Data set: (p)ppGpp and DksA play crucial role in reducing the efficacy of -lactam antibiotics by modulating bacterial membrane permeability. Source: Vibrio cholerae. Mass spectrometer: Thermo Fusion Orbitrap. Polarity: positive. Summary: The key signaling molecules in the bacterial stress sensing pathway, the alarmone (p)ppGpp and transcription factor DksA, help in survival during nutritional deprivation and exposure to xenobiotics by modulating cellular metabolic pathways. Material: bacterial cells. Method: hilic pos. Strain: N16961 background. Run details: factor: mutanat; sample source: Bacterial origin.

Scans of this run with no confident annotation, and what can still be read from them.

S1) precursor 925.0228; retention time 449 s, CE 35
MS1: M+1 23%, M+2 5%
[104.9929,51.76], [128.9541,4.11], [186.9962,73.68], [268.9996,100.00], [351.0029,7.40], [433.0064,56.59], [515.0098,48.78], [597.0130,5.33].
Likely salt cluster ion: C22H33O22Na12+.

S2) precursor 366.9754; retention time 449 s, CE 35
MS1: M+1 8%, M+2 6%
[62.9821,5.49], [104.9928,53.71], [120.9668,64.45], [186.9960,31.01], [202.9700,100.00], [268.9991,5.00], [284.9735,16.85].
Likely salt cluster ion: C6H12O10PNa4+.

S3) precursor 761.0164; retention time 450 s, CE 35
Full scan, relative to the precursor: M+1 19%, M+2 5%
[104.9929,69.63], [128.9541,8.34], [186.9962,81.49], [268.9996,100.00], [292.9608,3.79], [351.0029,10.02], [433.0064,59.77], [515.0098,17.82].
Likely salt cluster ion: C18H27O18Na10+.

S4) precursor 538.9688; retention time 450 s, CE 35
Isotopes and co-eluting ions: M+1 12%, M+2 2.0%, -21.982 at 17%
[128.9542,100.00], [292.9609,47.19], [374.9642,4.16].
Likely inorganic or metal-containing ion.

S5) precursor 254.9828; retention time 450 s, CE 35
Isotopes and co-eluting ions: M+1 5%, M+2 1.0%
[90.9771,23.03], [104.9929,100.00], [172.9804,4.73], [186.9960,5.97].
Likely salt cluster ion: C5H7O6Na4+.

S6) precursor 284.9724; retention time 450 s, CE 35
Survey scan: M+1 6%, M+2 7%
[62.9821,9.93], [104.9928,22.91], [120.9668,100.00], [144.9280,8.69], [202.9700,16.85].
Likely inorganic or metal-containing ion.

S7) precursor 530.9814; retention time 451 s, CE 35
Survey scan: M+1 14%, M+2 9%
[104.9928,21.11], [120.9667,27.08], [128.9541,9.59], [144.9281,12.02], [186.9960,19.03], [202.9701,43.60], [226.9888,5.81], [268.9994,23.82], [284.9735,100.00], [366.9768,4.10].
Likely inorganic or metal-containing ion.

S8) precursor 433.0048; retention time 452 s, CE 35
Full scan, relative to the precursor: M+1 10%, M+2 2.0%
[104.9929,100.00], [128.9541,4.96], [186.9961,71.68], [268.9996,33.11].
Likely salt cluster ion: C10H15O10Na6+.

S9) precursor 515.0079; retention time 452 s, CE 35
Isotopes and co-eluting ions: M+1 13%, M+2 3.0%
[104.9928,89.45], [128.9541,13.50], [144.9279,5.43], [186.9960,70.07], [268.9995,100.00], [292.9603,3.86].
Ranked ion formulas (unconfirmed): C10H21NaO18PS+ (70% of fragment height).

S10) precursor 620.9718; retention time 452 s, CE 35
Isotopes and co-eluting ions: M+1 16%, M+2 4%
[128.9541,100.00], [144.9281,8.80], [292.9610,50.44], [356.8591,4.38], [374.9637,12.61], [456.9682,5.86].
Likely inorganic or metal-containing ion.

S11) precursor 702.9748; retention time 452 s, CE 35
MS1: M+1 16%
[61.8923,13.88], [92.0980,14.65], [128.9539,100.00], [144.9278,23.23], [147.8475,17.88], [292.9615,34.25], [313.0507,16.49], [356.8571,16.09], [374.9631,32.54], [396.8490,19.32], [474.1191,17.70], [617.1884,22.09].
Likely salt cluster ion: C12H20N2O19Na9+. A better scan would help confirm this.

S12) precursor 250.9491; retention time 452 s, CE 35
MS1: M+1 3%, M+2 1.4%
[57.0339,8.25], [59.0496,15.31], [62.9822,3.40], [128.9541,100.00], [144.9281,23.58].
Likely inorganic or metal-containing ion.

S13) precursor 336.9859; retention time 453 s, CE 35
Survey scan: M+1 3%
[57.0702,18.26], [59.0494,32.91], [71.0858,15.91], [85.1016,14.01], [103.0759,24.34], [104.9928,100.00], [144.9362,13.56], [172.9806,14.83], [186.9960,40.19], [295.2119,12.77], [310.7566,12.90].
Unknown.

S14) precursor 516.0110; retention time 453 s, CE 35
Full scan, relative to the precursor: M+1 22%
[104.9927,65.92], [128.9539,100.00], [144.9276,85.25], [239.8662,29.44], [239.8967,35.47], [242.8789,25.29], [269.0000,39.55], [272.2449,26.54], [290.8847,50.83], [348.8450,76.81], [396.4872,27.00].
Likely inorganic or metal-containing ion.

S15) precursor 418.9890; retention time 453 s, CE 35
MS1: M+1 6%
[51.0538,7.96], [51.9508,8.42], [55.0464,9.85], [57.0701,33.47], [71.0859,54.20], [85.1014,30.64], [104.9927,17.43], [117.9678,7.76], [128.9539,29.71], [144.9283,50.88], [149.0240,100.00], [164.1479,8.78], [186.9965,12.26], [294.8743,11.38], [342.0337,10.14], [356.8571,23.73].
No confident match or formula.
